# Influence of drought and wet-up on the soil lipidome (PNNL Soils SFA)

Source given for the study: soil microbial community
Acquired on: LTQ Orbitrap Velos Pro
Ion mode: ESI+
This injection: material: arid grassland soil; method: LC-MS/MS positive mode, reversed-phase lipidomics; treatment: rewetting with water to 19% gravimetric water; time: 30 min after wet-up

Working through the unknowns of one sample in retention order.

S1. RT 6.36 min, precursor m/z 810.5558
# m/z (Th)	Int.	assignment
121.065	14.0	C8H9O+
131.070	10.5	C6H11O3+
133.086	100.0	C6H13O3+
147.080	14.5	C10H11O+
149.096	6.5	C10H13O+
165.091	12.1	C10H13O2+
175.096	5.4	C8H15O4+
177.112	21.0	C8H17O4+
191.106	4.9	C12H15O2+
193.122	5.4	C12H17O2+
209.117	4.4	C12H17O3+
247.205	58.2	C17H27O+
273.221	6.7	C19H29O+
291.231	70.1	C19H31O2+
Assignment: [M+NH4]+ of C41H76O14; a weak lead is CCCCCCCCCc1ccc(OCCOCCOCCOCCOCCOCCOCCOCCOCCOCCOCCOCCOCCO)cc1 or something close to it. Likely class: Phenol ethers. Confidence 0.53.
Chance of each structure for C41H76O14 [M+NH4]+: 38% CCCCCCCCCc1ccc(OCCOCCOCCOCCOCCOCCOCCOCCOCCOCCOCCOCCOCCO)cc1; 6% CCC(C)CCC(CC)c1ccc(OCCOCCOCCOCCOCCOCCOCCOCCOCCOCCOCCOCCOCCO)cc1; 5% CCCCCCC(C)(C)c1ccc(OCCOCCOCCOCCOCCOCCOCCOCCOCCOCCOCCOCCOCCO)cc1; 4% CCCCCC(C)(CC)c1ccc(OCCOCCOCCOCCOCCOCCOCCOCCOCCOCCOCCOCCOCCO)cc1; 47% other

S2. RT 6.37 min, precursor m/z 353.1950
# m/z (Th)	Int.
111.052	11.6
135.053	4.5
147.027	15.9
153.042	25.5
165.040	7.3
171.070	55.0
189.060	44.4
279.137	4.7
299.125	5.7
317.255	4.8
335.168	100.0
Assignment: The ion is C19H29O6+. This scan alone may not settle the call. Much of the strong signal is not assigned to this ion.

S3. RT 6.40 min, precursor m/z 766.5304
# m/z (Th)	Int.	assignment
121.065	14.6	C8H9O+
131.070	10.2	C6H11O3+
133.086	100.0	C6H13O3+
147.080	16.3	C10H11O+
149.096	7.6	C10H13O+
163.112	4.7	C11H15O+
165.091	16.2	C10H13O2+
175.096	6.1	C8H15O4+
177.112	21.8	C8H17O4+
191.106	5.6	C12H15O2+
209.117	5.6	C12H17O3+
247.205	60.2	C17H27O+
273.221	8.5	C19H29O+
291.231	81.0	C19H31O2+
Assignment: [M+NH4]+ of C39H72O13; a weak lead is CCCCCCCCCc1ccc(OCCOCCOCCOCCOCCOCCOCCOCCOCCOCCOCCOCCO)cc1 or something close to it. Likely class: Phenol ethers. Confidence 0.53.
Chance of each structure for C39H72O13 [M+NH4]+: 36% CCCCCCCCCc1ccc(OCCOCCOCCOCCOCCOCCOCCOCCOCCOCCOCCOCCO)cc1; 4% CCC(C)CCC(CC)c1ccc(OCCOCCOCCOCCOCCOCCOCCOCCOCCOCCOCCOCCO)cc1; 3% CCCCCCC(C)(C)c1ccc(OCCOCCOCCOCCOCCOCCOCCOCCOCCOCCOCCOCCO)cc1; 57% other

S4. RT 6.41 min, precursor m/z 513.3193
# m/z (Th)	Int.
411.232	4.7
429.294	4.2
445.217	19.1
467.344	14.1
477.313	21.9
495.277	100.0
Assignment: The ion is C31H45O6+. This scan alone may not settle the call. Much of the strong signal is not assigned to this ion.

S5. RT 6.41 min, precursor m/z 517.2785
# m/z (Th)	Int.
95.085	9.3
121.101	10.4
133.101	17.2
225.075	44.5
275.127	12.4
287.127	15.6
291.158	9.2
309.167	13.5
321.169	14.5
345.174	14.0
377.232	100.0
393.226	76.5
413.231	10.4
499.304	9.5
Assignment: Small ions: 133.101 C10H13+, 121.101 C9H13+, 95.085 C7H11+.

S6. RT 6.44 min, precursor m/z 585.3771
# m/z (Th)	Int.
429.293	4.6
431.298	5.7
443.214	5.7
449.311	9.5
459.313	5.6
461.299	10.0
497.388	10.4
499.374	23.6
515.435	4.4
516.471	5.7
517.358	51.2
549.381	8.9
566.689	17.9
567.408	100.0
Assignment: The ion is C35H53O7+. This scan alone may not settle the call. Much of the strong signal is not assigned to this ion.

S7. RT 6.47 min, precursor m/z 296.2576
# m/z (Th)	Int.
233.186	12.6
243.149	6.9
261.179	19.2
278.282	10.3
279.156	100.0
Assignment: The ion is C18H34NO2+. This scan alone may not settle the call. Much of the strong signal is not assigned to this ion.

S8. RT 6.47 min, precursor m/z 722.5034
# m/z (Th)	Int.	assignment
121.065	14.3	C8H9O+
131.070	8.7	C6H11O3+
133.086	100.0	C6H13O3+
147.080	12.5	C10H11O+
149.096	6.1	C10H13O+
165.091	17.4	C10H13O2+
175.096	5.0	C8H15O4+
177.112	21.3	C8H17O4+
191.107	5.7	C12H15O2+
209.117	6.4	C12H17O3+
247.205	56.0	C17H27O+
273.221	7.3	C19H29O+
289.252	4.3	C20H33O+
291.231	78.0	C19H31O2+
Assignment: [M+NH4]+ of C37H68O12; a weak lead is CCCCCCCCCc1ccc(OCCOCCOCCOCCOCCOCCOCCOCCOCCOCCOCCO)cc1 or something close to it. Likely class: Phenol ethers. Confidence 0.53.
Chance of each structure for C37H68O12 [M+NH4]+: 39% CCCCCCCCCc1ccc(OCCOCCOCCOCCOCCOCCOCCOCCOCCOCCOCCO)cc1; 5% CCCCCCC(C)(C)c1ccc(OCCOCCOCCOCCOCCOCCOCCOCCOCCOCCOCCO)cc1; 5% CCC(C)CCC(CC)c1ccc(OCCOCCOCCOCCOCCOCCOCCOCCOCCOCCOCCO)cc1; 4% CCCCCC(C)(CC)c1ccc(OCCOCCOCCOCCOCCOCCOCCOCCOCCOCCOCCO)cc1; 47% other

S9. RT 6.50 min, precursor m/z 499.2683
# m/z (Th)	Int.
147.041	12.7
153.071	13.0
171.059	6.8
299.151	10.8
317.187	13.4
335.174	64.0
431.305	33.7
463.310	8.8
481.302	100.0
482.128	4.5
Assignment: Best ion formula, uncertain: C29H39O7+. This scan alone may not settle the call. Much of the strong signal is not assigned to this ion.

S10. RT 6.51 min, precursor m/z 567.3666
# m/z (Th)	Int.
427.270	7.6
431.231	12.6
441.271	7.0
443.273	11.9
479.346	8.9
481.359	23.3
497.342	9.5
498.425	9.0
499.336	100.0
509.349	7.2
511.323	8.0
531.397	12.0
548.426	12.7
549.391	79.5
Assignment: The ion is C35H51O6+. This scan alone may not settle the call. Much of the strong signal is not assigned to this ion.

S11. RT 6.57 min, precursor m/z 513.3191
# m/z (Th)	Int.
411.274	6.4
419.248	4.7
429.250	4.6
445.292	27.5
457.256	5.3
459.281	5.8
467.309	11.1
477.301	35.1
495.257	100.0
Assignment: The ion is C31H45O6+. This scan alone may not settle the call. Much of the strong signal is not assigned to this ion.

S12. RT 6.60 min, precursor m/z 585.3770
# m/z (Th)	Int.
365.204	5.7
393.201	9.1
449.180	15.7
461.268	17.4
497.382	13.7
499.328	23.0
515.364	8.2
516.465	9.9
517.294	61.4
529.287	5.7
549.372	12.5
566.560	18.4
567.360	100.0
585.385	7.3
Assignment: Best ion formula, uncertain: C35H53O7+. Much of the strong signal is not assigned to this ion.

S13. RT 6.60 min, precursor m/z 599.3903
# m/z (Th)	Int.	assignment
133.101	12.7	C10H13+
235.096	9.0	C13H15O4+
289.143	20.1	C17H21O4+
291.158	15.3	C17H23O4+
307.154	100.0	C17H23O5+
343.190	14.2	C21H27O4+
355.190	15.5	C22H27O4+
361.201	14.0	C21H29O5+
373.200	22.2	C22H29O5+
391.210	8.9	C22H31O6+
411.252	8.9	C26H35O4+
427.247	13.0	C26H35O5+
445.257	17.3	C26H37O6+
539.231	13.5
Assignment: Best ion formula, uncertain: C36H55O7+. Confidence 0.74.

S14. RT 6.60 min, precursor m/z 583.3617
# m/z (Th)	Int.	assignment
275.127	29.1	C16H19O4+
277.143	22.9	C16H21O4+
289.144	26.7	C17H21O4+
293.138	65.9	C16H21O5+
307.154	77.5	C17H23O5+
357.203	27.0
371.184	24.7	C22H27O5+
391.172	33.1	C21H27O7+
411.217	23.1	C25H31O5+
429.228	34.4	C25H33O6+
497.288	46.2	C30H41O6+ (loss of C5H10O)
515.296	50.9
565.352	31.2	C35H49O6+ (loss of H2O)
583.361	100.0	C35H51O7+ precursor
Assignment: Ion C35H51O7+, likely [M+H]+ of C35H50O7; structure open. Likely class: Prenol lipids. Confidence 0.83.

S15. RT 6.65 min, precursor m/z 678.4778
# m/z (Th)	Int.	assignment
121.064	16.9	C8H9O+
131.070	8.6	C6H11O3+
133.086	100.0	C6H13O3+
147.080	13.4	C10H11O+
149.096	7.1	C10H13O+
165.091	21.0	C10H13O2+
175.096	5.3	C8H15O4+
177.112	21.6	C8H17O4+
191.106	4.9	C12H15O2+
209.117	8.0	C12H17O3+
247.205	53.7	C17H27O+
273.221	9.5	C19H29O+
291.231	78.0	C19H31O2+
353.279	8.3
Assignment: [M+NH4]+ of C35H64O11; a weak lead is CCCCCCCCCc1ccc(OCCOCCOCCOCCOCCOCCOCCOCCOCCOCCO)cc1 or something close to it. Likely class: Phenol ethers. Confidence 0.53.
Chance of each structure for C35H64O11 [M+NH4]+: 34% CCCCCCCCCc1ccc(OCCOCCOCCOCCOCCOCCOCCOCCOCCOCCO)cc1; 6% CC(C)CC(C)CC(C)c1ccc(OCCOCCOCCOCCOCCOCCOCCOCCOCCOCCO)cc1; 6% CCC(C)CCC(CC)c1ccc(OCCOCCOCCOCCOCCOCCOCCOCCOCCOCCO)cc1; 4% CCCCCCC(C)(C)c1ccc(OCCOCCOCCOCCOCCOCCOCCOCCOCCOCCO)cc1; 3% CC(C)CCCCCCc1ccc(OCCOCCOCCOCCOCCOCCOCCOCCOCCOCCO)cc1; 47% other

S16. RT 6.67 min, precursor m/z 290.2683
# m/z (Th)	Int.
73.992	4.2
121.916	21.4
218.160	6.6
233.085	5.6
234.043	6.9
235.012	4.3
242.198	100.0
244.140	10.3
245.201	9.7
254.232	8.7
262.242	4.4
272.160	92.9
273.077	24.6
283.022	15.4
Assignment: Best ion formula, uncertain: C16H36NO3+. This scan alone may not settle the call. Much of the strong signal is not assigned to this ion.

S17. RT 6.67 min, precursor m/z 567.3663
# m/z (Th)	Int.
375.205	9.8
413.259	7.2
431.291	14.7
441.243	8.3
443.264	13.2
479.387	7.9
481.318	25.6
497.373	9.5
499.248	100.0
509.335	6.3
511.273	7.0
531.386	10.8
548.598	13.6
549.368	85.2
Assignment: The ion is C35H51O6+. This scan alone may not settle the call. Much of the strong signal is not assigned to this ion.

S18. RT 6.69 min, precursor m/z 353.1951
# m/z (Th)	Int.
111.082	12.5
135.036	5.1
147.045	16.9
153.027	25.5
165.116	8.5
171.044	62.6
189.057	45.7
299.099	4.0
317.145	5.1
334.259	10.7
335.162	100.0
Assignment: The ion is C19H29O6+. This scan alone may not settle the call. Much of the strong signal is not assigned to this ion.

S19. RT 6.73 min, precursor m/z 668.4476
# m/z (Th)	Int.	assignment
196.067	25.7
210.068	100.0	C14H10O2+•
214.039	12.6
228.058	31.5
441.283	14.2	C24H41O7+
459.222	12.7
482.399	11.5	C32H52NO2+
541.343	26.6
554.413	9.4
555.377	12.7	C33H51N2O5+
639.699	8.1
640.563	24.1
649.466	7.0
650.403	26.1
Assignment: [M+H]+ of C35H61N3O9; a weak lead is CCC(C)C1C(=O)OC(C(C)C)C(=O)N(C)C(CC(C)C)C(=O)OC(C(C)C)C(=O)N(C)C(C(C)C)C(=O)OC(C(C)C)C(=O)N1C or something close to it. Likely class: Peptidomimetics. This scan alone may not settle the call. Confidence 0.52.
Chance of each structure for C35H61N3O9 [M+H]+: 30% Enniatin A1, CCC(C)C1C(=O)OC(C(C)C)C(=O)N(C)C(C(C)CC)C(=O)OC(C(C)C)C(=O)N(C)C(C(C)C)C(=O)OC(C(C)C)C(=O)N1C; 6% CCC(C)C1C(=O)OC(C(C)C)C(=O)N(C)C(CC(C)C)C(=O)OC(C(C)C)C(=O)N(C)C(C(C)C)C(=O)OC(C(C)C)C(=O)N1C; 3% Enniatin E, CCC(C)C1C(=O)OC(C(C)C)C(=O)N(C)C(C(C)C)C(=O)OC(C(C)C)C(=O)N(C)C(CC(C)C)C(=O)OC(C(C)C)C(=O)N1C; 3% CCC(C)C1C(=O)OC(C(C)C)C(=O)N(C)C(C(C)C)C(=O)OC(C(C)C)C(=O)N(C)C(C(C)C)C(=O)OC(CC(C)C)C(=O)N1C; 58% other

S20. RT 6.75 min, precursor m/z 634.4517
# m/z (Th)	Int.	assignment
121.064	17.5	C8H9O+
131.070	6.5	C6H11O3+
133.086	100.0	C6H13O3+
147.080	11.5	C10H11O+
149.096	6.0	C10H13O+
165.091	26.7	C10H13O2+
177.112	23.9	C8H17O4+
191.106	5.9	C12H15O2+
193.122	4.0	C12H17O2+
209.117	11.2	C12H17O3+
247.205	53.0	C17H27O+
273.221	7.4	C19H29O+
291.231	84.4	C19H31O2+
335.258	5.2	C21H35O3+
Assignment: [M+NH4]+ of C33H60O10; best candidate, uncertain: Nonoxynol-9, CCCCCCCCCc1ccc(OCCOCCOCCOCCOCCOCCOCCOCCOCCO)cc1. Likely class: Phenol ethers. Confidence 0.52.
Chance of each structure for C33H60O10 [M+NH4]+: 52% Nonoxynol-9, CCCCCCCCCc1ccc(OCCOCCOCCOCCOCCOCCOCCOCCOCCO)cc1; 7% CCC(C)CCC(CC)c1ccc(OCCOCCOCCOCCOCCOCCOCCOCCOCCO)cc1; 6% CCC(C)CC(C)(CC)c1ccc(OCCOCCOCCOCCOCCOCCOCCOCCOCCO)cc1; 5% CCCCCCC(C)(C)c1ccc(OCCOCCOCCOCCOCCOCCOCCOCCOCCO)cc1; 30% other

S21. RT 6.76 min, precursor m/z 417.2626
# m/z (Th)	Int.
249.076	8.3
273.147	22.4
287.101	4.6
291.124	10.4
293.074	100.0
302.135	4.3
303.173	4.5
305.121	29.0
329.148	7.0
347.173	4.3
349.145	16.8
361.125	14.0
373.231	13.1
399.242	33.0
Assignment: Best ion formula, uncertain: C25H37O5+. This scan alone may not settle the call. Much of the strong signal is not assigned to this ion.

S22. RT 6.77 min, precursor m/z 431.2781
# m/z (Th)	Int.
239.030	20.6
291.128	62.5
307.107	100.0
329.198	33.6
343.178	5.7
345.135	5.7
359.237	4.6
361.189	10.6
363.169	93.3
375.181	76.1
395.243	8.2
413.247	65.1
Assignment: The ion is C26H39O5+. This scan alone may not settle the call. Much of the strong signal is not assigned to this ion.

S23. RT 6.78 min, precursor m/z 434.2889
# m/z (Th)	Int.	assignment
113.059	4.2	C6H9O2+
187.148	83.7	C14H19+
205.158	42.3	C14H21O+
219.137	14.6	C14H19O2+
231.138	25.0	C15H19O2+
245.116	4.5	C15H17O3+
249.148	100.0	C15H21O3+
263.128	17.0	C15H19O4+
287.200	7.8	C19H27O2+
305.210	16.5	C19H29O3+
Assignment: Best ion formula, uncertain: C25H40NO5+. Confidence 0.72.

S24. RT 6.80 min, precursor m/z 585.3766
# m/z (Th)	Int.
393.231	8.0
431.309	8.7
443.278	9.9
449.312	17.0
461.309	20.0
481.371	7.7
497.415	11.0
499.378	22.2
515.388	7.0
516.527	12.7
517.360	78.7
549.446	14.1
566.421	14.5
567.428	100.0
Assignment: The ion is C35H53O7+. This scan alone may not settle the call. Much of the strong signal is not assigned to this ion.

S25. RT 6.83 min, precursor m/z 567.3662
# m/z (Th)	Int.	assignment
233.080	22.1	C13H13O4+
275.128	47.9	C16H19O4+
277.143	18.3	C16H21O4+
293.138	30.1	C16H21O5+
299.127	22.4	C18H19O4+
341.174	17.5	C21H25O4+
355.190	30.1	C22H27O4+
357.169	43.0	C21H25O5+
359.185	22.0	C21H27O5+
373.200	20.0	C22H29O5+
375.180	100.0	C21H27O6+
395.221	21.6	C25H31O4+
413.231	30.6	C25H33O5+
499.305	16.3	C30H43O6+ (loss of C5H8)
Assignment: Ion C35H51O6+, likely [M+H]+ of C35H50O6; structure open. Confidence 0.84.

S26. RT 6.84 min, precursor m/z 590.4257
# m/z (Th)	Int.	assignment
121.064	22.4	C8H9O+
131.070	4.5	C6H11O3+
133.086	100.0
147.080	11.2	C10H11O+
149.096	4.5	C10H13O+
165.091	31.8	C10H13O2+
177.112	24.3
191.106	5.2	C12H15O2+
209.117	13.5	C12H17O3+
247.205	49.5	C17H27O+
273.221	6.5	C19H29O+
291.231	84.5	C19H31O2+
335.258	5.0
447.258	6.1	C22H39O9+
Assignment: [M+NH4]+ of C31H56O9; a weak lead is CCCCCCCCCc1ccc(OCCOCCOCCOCCOCCOCCOCCOCCO)cc1 or something close to it. Confidence 0.52.
Chance of each structure for C31H56O9 [M+NH4]+: 32% CCCCCCCCCc1ccc(OCCOCCOCCOCCOCCOCCOCCOCCO)cc1; 6% CCCCCCC(C)(C)c1ccc(OCCOCCOCCOCCOCCOCCOCCOCCO)cc1; 4% CCC(C)CCC(CC)c1ccc(OCCOCCOCCOCCOCCOCCOCCOCCO)cc1; 4% CCCCC(CCCC)c1ccc(OCCOCCOCCOCCOCCOCCOCCOCCO)cc1; 3% CCCCCC(C)(CC)c1ccc(OCCOCCOCCOCCOCCOCCOCCOCCO)cc1; 51% other

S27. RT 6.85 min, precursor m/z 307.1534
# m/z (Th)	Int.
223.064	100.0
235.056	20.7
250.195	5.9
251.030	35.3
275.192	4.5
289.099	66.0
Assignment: The ion is C17H23O5+. This scan alone may not settle the call. Much of the strong signal is not assigned to this ion.

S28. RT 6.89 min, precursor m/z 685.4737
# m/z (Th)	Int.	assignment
100.112	6.4	C6H14N+
196.133	37.5	C11H18NO2+
200.164	8.8	C11H22NO2+
210.149	100.0	C12H20NO2+
214.144	22.1	C11H20NO3+
228.159	56.3	C12H22NO3+
314.196	5.2	C16H28NO5+
328.211	12.7	C17H30NO5+
441.295	16.1	C23H41N2O6+
455.311	5.6	C24H43N2O6+
541.348	21.6	C28H49N2O8+
555.363	16.7	C29H51N2O8+
668.448	6.9	C35H62N3O9+ (loss of NH3)
Assignment: Ion C35H65N4O9+, likely [M+NH4]+ of C35H61N3O9; structure open. Likely class: Peptidomimetics. Confidence 0.98.
Chance of each structure for C35H61N3O9 [M+NH4]+: 10% Enniatin A1, CCC(C)C1C(=O)OC(C(C)C)C(=O)N(C)C(C(C)CC)C(=O)OC(C(C)C)C(=O)N(C)C(C(C)C)C(=O)OC(C(C)C)C(=O)N1C; 3% CCC(C)C1C(=O)OC(C(C)C)C(=O)N(C)C(CC(C)C)C(=O)OC(C(C)C)C(=O)N(C)C(C(C)C)C(=O)OC(C(C)C)C(=O)N1C; 87% other

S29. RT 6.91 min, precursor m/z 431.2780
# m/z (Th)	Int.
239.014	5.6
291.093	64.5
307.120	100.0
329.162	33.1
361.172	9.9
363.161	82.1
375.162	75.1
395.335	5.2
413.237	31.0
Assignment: The ion is C26H39O5+. This scan alone may not settle the call. Much of the strong signal is not assigned to this ion.
